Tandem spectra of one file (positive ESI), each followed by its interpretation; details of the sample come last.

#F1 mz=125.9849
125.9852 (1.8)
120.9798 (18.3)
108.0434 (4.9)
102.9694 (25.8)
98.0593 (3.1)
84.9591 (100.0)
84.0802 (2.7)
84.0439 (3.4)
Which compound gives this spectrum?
Reads as calcium adduct ion (CaC3H4NO2+). Eluted at 3.9 min.

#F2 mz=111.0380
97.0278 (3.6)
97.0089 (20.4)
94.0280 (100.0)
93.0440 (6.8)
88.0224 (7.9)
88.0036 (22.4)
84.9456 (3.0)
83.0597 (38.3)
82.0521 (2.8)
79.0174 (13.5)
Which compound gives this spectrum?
Unassigned. Eluted at 4.0 min.

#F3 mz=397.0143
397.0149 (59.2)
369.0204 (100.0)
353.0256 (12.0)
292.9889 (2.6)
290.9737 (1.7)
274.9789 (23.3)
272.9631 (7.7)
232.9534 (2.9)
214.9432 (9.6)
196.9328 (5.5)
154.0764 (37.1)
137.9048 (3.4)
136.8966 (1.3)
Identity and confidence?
Candidate ion formulas, none certain: C19H14BrN2O3+, score 0.47. Precursor loses CO to 369.0204, CO2 to 353.0256. Eluted at 4.0 min.

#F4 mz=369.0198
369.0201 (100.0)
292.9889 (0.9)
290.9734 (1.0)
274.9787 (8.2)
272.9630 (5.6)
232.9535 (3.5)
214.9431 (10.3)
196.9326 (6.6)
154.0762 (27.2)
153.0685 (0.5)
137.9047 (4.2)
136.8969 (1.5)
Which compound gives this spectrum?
Likely inorganic or metal-containing ion. Eluted at 4.0 min.

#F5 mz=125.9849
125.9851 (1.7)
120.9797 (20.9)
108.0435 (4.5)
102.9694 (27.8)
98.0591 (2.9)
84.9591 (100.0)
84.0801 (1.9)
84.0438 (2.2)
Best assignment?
Reads as calcium adduct ion (CaC3H4NO2+). Eluted at 4.1 min.

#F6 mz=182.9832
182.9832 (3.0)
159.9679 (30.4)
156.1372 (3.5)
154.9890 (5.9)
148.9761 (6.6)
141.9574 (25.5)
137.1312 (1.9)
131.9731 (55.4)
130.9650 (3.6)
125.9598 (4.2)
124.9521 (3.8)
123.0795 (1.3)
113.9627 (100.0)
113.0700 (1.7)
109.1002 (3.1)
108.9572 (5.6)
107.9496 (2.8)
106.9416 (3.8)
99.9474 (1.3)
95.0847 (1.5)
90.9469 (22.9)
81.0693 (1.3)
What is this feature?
Likely inorganic or metal-containing ion. Eluted at 4.1 min.

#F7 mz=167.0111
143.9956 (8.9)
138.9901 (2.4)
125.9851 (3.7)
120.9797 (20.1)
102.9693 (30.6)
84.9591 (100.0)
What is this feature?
Likely inorganic or metal-containing ion. Eluted at 4.1 min.

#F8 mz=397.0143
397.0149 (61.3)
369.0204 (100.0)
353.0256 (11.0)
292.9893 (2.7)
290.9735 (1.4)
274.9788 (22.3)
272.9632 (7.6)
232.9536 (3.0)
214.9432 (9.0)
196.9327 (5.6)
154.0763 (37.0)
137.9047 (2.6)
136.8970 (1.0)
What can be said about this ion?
Candidate ion formulas, none certain: C19H14BrN2O3+, score 0.47. Precursor loses CO to 369.0204, CO2 to 353.0256. Eluted at 4.1 min.

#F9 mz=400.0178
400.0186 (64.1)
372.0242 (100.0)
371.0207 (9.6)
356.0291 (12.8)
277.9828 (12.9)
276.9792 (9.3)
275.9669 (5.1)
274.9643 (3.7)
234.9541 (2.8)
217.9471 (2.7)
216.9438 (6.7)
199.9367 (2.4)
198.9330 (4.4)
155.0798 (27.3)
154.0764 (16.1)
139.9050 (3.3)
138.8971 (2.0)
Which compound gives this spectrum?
Precursor loses CO to 372.0242, CO2 to 356.0291. By mass alone: 155.0798 C7H11N2O2+. Eluted at 4.1 min.

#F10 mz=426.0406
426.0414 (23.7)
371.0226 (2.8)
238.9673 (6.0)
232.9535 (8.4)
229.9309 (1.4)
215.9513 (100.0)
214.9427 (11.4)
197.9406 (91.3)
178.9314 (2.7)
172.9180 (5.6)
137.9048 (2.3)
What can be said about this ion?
Likely inorganic or metal-containing ion. Eluted at 4.1 min.

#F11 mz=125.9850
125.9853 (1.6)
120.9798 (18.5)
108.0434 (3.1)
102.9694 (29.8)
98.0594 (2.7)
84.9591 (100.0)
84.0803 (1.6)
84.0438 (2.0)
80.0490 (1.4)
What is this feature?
Reads as calcium adduct ion (CaC3H4NO2+). Eluted at 4.2 min.

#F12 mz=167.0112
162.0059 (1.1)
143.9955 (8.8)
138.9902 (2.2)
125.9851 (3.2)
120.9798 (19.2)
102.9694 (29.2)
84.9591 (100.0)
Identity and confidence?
Likely inorganic or metal-containing ion. Eluted at 4.2 min.

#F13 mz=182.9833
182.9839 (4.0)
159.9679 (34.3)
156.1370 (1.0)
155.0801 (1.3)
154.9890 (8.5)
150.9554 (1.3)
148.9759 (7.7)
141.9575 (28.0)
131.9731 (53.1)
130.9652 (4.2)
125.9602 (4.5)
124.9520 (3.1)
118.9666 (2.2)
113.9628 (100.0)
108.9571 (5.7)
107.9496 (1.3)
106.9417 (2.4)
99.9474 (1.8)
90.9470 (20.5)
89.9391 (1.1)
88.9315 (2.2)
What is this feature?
Likely inorganic or metal-containing ion. Eluted at 4.2 min.

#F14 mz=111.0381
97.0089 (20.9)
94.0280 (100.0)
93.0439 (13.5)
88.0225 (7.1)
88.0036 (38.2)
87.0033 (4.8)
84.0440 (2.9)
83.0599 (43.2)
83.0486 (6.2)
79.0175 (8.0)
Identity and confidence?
No confident match or formula. Eluted at 4.2 min.

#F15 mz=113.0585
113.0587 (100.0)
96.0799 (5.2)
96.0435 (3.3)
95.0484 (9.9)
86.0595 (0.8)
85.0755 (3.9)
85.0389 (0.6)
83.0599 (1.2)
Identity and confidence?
Likely formula C6H8O2 ([M+H]+, ion C6H9O2+). Eluted at 4.2 min.

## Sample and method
Species: Homo sapiens
Mass spectrometer: Q Exactive
Preparation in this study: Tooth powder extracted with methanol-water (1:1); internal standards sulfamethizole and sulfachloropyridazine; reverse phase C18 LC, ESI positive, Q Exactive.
Extract: methanol-water (1:1)
Clinical group: no disease reported
Material: tooth powder
Method: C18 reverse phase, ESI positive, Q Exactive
Project: phase2 1000 teeth
Tags: Teeth, Stains
